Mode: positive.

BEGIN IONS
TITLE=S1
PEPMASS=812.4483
186.084 24
211.141 23
217.118 27
257.159 8 C11H21N4O3+
285.154 49
286.151 10
294.183 11 C20H24NO+
312.189 71
313.192 14
318.163 23
528.300 100
529.302 26
596.341 20
597.341 16
END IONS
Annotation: Likely formula C36H61N9O12 ([M+H]+, ion C36H62N9O12+). RT = 189 s

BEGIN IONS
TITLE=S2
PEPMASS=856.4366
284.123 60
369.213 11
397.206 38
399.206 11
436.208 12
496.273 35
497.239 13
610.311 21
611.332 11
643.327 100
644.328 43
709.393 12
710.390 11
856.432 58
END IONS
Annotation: Likely formula C37H61N9O14 ([M+H]+, ion C37H62N9O14+). Class: Carboxylic acids and derivatives. This scan alone may not settle the call. RT = 189 s

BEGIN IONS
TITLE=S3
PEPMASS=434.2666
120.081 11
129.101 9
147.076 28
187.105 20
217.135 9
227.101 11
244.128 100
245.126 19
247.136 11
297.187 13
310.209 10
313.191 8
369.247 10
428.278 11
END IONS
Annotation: By mass alone: 120.081 C8H10N+. RT = 191 s

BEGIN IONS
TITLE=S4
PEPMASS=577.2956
136.073 10
155.079 17 C7H11N2O2+
175.088 17
203.084 20 C16H11+
229.152 8 C11H21N2O3+
286.173 37 C13H24N3O4+
287.182 5
292.127 15 C14H18N3O4+
301.072 100
302.077 7
332.127 12
358.161 8
447.158 8 C19H23N6O7+
577.299 15 C27H41N6O8+ (precursor)
END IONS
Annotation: Likely formula C27H40N6O8 ([M+H]+, ion C27H41N6O8+). Class: Polypeptides. RT = 193 s.
Structure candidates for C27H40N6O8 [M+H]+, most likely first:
  CC(C)CC(NC(=O)C1CCCN1C(=O)CNC(=O)C(CCC(N)=O)NC(=O)C(N)Cc1ccc(O)cc1)C(=O)O (in silico), p=8%
  CCC(C)C(NC(=O)C1CCCN1C(=O)CNC(=O)C(CCC(N)=O)NC(=O)C(N)Cc1ccc(O)cc1)C(=O)O (in silico), p=3%
  none of these, p=89%

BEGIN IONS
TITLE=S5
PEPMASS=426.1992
110.070 5 C5H8N3+
116.068 18 C5H10NO2+
119.050 5
120.079 55 C8H10N+
127.086 8 C6H11N2O+
129.101 10 C6H13N2O+
136.073 100 C8H10NO+
137.075 7
141.100 8 C7H13N2O+
147.112 5 C6H15N2O2+
155.078 16
201.122 7 C9H17N2O3+
256.128 5 C11H18N3O4+
284.120 10 C12H18N3O5+
END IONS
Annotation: [M+H]+ of C23H27N3O5; a weak lead is Phe-Tyr-Pro, NC(Cc1ccccc1)C(=O)NC(Cc1ccc(O)cc1)C(=O)N1CCCC1C(=O)O or something close to it. Class: Carboxylic acids and derivatives. RT = 196 s.
Structure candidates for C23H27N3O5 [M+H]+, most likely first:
  Phe-Tyr-Pro, NC(Cc1ccccc1)C(=O)NC(Cc1ccc(O)cc1)C(=O)N1CCCC1C(=O)O, p=59%
  Tyr-Phe-Pro, NC(Cc1ccc(O)cc1)C(=O)NC(Cc1ccccc1)C(=O)N1CCCC1C(=O)O, p=9%
  none of these, p=32%

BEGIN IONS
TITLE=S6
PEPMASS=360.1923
84.046 11
104.052 11 C4H10NS+
129.100 25 C6H13N2O+
139.081 9
165.046 15 C8H9N2S+
185.163 9 C10H21N2O+
201.108 23
213.120 31 C10H17N2O3+
229.150 100
230.149 25 C10H20N3O3+
245.123 12
257.166 9 C13H25N2OS+
279.133 18 C11H23N2O4S+ (loss of C5H7N)
312.191 9
END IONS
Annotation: Best ion formula, uncertain: C16H30N3O4S+. This scan alone may not settle the call. RT = 196 s

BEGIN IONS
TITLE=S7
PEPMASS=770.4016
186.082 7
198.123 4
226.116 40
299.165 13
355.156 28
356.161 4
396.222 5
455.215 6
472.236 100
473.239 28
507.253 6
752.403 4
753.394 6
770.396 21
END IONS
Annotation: Best ion formula, uncertain: C33H56N9O12+. RT = 197 s

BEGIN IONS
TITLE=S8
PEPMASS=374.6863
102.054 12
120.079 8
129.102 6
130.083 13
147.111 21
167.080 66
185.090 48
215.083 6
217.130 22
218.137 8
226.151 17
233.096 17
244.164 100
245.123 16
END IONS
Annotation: By mass alone: 147.111 C6H15N2O2+, 102.054 C4H8NO2+. RT = 198 s

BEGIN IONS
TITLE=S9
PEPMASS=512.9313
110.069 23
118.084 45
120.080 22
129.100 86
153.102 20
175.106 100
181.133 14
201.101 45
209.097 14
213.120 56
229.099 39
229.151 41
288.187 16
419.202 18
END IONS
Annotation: By mass alone: 120.080 C8H10N+, 118.084 C5H12NO2+. Commonly read as 120.080 (phenylalanine immonium), though other structures fit. RT = 200 s

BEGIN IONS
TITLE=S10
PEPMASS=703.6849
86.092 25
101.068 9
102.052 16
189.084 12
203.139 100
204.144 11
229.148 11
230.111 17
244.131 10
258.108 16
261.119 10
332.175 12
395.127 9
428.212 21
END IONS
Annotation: By mass alone: 102.052 C4H8NO2+, 101.068 C4H9N2O+. RT = 201 s

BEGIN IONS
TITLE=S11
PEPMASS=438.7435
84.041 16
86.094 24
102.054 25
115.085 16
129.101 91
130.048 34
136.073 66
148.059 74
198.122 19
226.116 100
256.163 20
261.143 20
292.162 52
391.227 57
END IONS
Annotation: By mass alone: 115.085 C5H11N2O+, 102.054 C4H8NO2+. RT = 202 s

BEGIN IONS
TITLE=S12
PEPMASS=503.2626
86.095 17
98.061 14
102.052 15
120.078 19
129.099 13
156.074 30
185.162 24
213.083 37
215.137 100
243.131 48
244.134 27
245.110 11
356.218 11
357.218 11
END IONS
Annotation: By mass alone: 86.095 C5H12N+. Commonly read as 86.095 (leucine or isoleucine immonium), though other structures fit. RT = 204 s

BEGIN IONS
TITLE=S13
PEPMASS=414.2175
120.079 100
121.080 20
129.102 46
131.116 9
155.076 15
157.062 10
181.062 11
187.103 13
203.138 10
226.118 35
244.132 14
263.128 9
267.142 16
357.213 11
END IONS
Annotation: No confident match or formula. RT = 204 s

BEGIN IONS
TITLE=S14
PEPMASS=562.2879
86.094 6 C5H12N+
110.067 6
129.099 7
175.108 11
185.089 15
186.091 5
197.130 6 C15H17+
201.105 6 C9H17N2OS+
203.100 12 C8H15N2O4+
213.088 5
215.138 10 C10H19N2O3+
226.082 5
229.151 100
230.157 15 C9H20N5O2+
END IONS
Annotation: Likely formula C24H43N5O8S ([M+H]+, ion C24H44N5O8S+). This scan alone may not settle the call. RT = 206 s

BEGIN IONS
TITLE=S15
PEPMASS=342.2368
86.095 17 C5H12N+
91.053 7 C7H7+
98.055 7
103.060 7
110.070 6 C5H8N3+
129.103 9
133.045 6
183.148 11 C10H19N2O+
198.127 6 C14H16N+
205.103 6
209.100 6
215.142 12 C15H19O+
229.156 100 C16H21O+
230.157 19
END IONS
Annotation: [M+H]+ of C17H31N3O4; a weak lead is diprotin A, CCC(C)C(N)C(=O)N1CCCC1C(=O)NC(C(=O)O)C(C)CC or something close to it. Class: Carboxylic acids and derivatives. RT = 206 s.
Structure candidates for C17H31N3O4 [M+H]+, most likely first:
  diprotin A, CCC(C)C(N)C(=O)N1CCCC1C(=O)NC(C(=O)O)C(C)CC, p=24%
  CCC(C)C(N)C(=O)N1CCC(C(=O)NC(C(=O)O)C(C)C)CC1, p=4%
  none of these, p=72%

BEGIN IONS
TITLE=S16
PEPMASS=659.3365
136.072 7
169.096 5 C8H13N2O2+
217.134 23 C13H17N2O+
218.130 6
228.130 6
245.111 100
246.115 10
260.121 7 C10H18N3O5+
268.161 8
324.154 6
392.178 8
489.236 14
490.237 6 C26H36NO8+
659.332 4 C32H47N6O9+ (precursor)
END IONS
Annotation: [M+H]+ of C32H46N6O9; probably CC(NC(=O)C(N)C(C)C)C(=O)N1CCCC1C(=O)NC(Cc1ccccc1)C(=O)N1CCCC1C(=O)NC(CCC(=O)O)C(=O)O or a near isomer. Class: Carboxylic acids and derivatives. RT = 208 s.
Structure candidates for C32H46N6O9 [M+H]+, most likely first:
  CC(NC(=O)C(N)C(C)C)C(=O)N1CCCC1C(=O)NC(Cc1ccccc1)C(=O)N1CCCC1C(=O)NC(CCC(=O)O)C(=O)O, p=77%
  none of these, p=23%

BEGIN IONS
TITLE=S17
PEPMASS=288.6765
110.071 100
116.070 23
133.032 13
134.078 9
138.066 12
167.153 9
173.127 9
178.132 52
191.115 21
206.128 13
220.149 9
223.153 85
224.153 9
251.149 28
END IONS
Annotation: Not annotated. RT = 208 s

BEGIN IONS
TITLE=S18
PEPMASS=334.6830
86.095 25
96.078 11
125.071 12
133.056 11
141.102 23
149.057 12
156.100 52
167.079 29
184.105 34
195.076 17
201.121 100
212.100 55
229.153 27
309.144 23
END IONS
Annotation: By mass alone: 125.071 C6H9N2O+, 86.095 C5H12N+. Commonly read as 86.095 (leucine or isoleucine immonium), though other structures fit. RT = 211 s

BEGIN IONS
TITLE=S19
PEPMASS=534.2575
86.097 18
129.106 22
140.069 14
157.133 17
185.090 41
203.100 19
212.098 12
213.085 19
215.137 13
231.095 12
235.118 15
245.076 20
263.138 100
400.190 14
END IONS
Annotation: By mass alone: 86.097 C5H12N+. Commonly read as 86.097 (leucine or isoleucine immonium), though other structures fit. RT = 211 s

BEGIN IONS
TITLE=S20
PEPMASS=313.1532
77.034 5
103.053 56 C8H7+
120.079 100 C8H10N+
121.083 27
123.077 6
139.999 5
149.059 7 C9H9O2+
166.085 5 C9H12NO2+
183.070 5
195.095 6
END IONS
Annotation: [M+H]+ of C18H20N2O3; probably Phe-Phe, NC(Cc1ccccc1)C(=O)NC(Cc1ccccc1)C(=O)O or a near isomer. RT = 214 s.
Structure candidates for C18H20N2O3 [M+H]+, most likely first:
  Phe-Phe, NC(Cc1ccccc1)C(=O)NC(Cc1ccccc1)C(=O)O, p=88%
  none of these, p=12%

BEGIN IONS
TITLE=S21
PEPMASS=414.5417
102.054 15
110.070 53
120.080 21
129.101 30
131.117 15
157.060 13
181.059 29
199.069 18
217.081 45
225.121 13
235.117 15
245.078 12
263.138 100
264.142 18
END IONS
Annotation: By mass alone: 120.080 C8H10N+, 102.054 C4H8NO2+. Commonly read as 120.080 (phenylalanine immonium), though other structures fit. RT = 215 s

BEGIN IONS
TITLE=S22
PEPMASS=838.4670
169.131 47 C9H17N2O+
215.136 66
258.106 36
310.209 31
385.247 35
409.210 30
437.200 50
454.228 41
567.310 54
581.361 85
582.365 31
607.295 30
624.336 38
838.460 100 C38H64N9O12+ (precursor)
END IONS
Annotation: [M+H]+ of C38H63N9O12; a weak lead is CC(C)CC(NC(=O)C(NC(=O)C1CCCN1C(=O)C(CCC(=O)O)NC(=O)C(N)CCC(N)=O)C(C)C)C(=O)NCC(=O)N1CCCC1C(=O)NC(C(=O)O)C(C)C or something close to it. RT = 217 s.
Structure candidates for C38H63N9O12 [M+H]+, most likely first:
  CC(C)CC(NC(=O)C(NC(=O)C1CCCN1C(=O)C(CCC(=O)O)NC(=O)C(N)CCC(N)=O)C(C)C)C(=O)NCC(=O)N1CCCC1C(=O)NC(C(=O)O)C(C)C, p=30%
  none of these, p=70%

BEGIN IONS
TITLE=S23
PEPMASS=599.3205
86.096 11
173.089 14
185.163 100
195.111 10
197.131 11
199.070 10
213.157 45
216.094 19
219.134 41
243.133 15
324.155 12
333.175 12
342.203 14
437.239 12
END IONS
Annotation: By mass alone: 86.096 C5H12N+. RT = 217 s

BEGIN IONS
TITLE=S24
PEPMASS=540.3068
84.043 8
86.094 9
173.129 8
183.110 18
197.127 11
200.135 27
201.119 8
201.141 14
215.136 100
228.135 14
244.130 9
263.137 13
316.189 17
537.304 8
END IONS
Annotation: By mass alone: 86.094 C5H12N+. RT = 220 s

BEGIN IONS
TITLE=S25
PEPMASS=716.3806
183.110 43 C9H15N2O2+
200.138 74 C9H18N3O2+
228.133 100 C10H18N3O3+
229.115 39 C10H17N2O4+
244.090 41
245.076 35
358.160 38
359.118 90
427.180 34
455.175 55 C19H27N4O9+
472.201 99 C19H30N5O9+
557.292 54
585.284 56
716.380 78 C31H54N7O12+ (precursor)
END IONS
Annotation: Likely formula C31H53N7O12 ([M+H]+, ion C31H54N7O12+). RT = 224 s

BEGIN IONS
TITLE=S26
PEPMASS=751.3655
136.073 21
166.085 31 C9H12NO2+
169.134 31
197.127 21 C10H17N2O2+
233.128 26 C13H17N2O2+
261.123 55
263.138 53
264.144 20
326.169 52 C15H24N3O5+
360.189 30
461.238 23
489.231 100
490.234 33
751.364 85 C38H51N6O10+ (precursor)
END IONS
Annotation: [M+H]+ of C38H50N6O10; probably CC(C)C(NC(=O)C1CCCN1C(=O)C(N)Cc1ccc(O)cc1)C(=O)NC(CCC(=O)O)C(=O)N1CCCC1C(=O)NC(Cc1ccccc1)C(=O)O or a near isomer. RT = 229 s.
Structure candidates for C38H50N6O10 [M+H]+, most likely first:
  CC(C)C(NC(=O)C1CCCN1C(=O)C(N)Cc1ccc(O)cc1)C(=O)NC(CCC(=O)O)C(=O)N1CCCC1C(=O)NC(Cc1ccccc1)C(=O)O, p=72%
  none of these, p=28%

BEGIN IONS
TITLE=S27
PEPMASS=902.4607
129.102 4 C6H13N2O+
212.101 23 C9H14N3O3+
229.154 33
230.115 4 C14H16NO2+
230.156 5
350.133 11
351.138 4
435.222 11
440.250 100
441.251 22
463.212 10
527.283 4
674.319 14
902.463 27 C42H64N9O13+ (precursor)
END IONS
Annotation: [M+H]+ of C42H63N9O13; a weak lead is CCC(C)C(NC(=O)C1CCCN1C(=O)C(CC(N)=O)NC(=O)C1CCCN1C(=O)C(NC(=O)C(CC(=O)O)NC(=O)C(CO)NC(=O)C(N)Cc1ccccc1)C(C)CC)C(=O)O or something close to it. Class: Peptidomimetics. RT = 230 s.
Structure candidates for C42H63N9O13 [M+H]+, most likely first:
  CCC(C)C(NC(=O)C1CCCN1C(=O)C(CC(N)=O)NC(=O)C1CCCN1C(=O)C(NC(=O)C(CC(=O)O)NC(=O)C(CO)NC(=O)C(N)Cc1ccccc1)C(C)CC)C(=O)O, p=28%
  none of these, p=72%

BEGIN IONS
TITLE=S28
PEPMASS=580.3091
116.070 12 C5H10NO2+
120.081 43 C8H10N+
136.072 12
147.107 7
171.112 9 C8H15N2O2+
215.135 9
244.123 11 C5H18N5O6+
245.122 12 C9H17N4O4+
267.146 100 C17H19N2O+
268.144 14
295.141 66 C18H19N2O2+
297.151 8 C13H21N4O4+
394.213 9 C28H28NO+
465.238 8
END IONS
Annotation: Best ion formula, uncertain: C31H42N5O6+. RT = 231 s.
Structure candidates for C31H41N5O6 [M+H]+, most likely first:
  CC(NC(=O)C(NC(=O)C(Cc1ccccc1)NC(=O)C(N)Cc1ccccc1)C(C)C)C(=O)N1CCCC1C(=O)O, p=40%
  none of these, p=60%

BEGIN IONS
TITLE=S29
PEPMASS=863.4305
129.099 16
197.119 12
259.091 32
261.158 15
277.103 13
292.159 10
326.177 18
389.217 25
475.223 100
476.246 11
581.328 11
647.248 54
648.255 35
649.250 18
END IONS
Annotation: Not annotated. RT = 231 s

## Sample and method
Species: Mus musculus
MS platform: maXis
Preparation in this study: Fecal cultures exposed to bile acid conjugates, extracted, and analysed by LC-MS/MS on a Bruker maXis qTOF.
Treatment: Gly-conjugated bile acid
Dose: 25 uM
Material: fecal culture
Method: LC-MS maXis
Project: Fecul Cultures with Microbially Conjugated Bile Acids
Tags: Bile acid
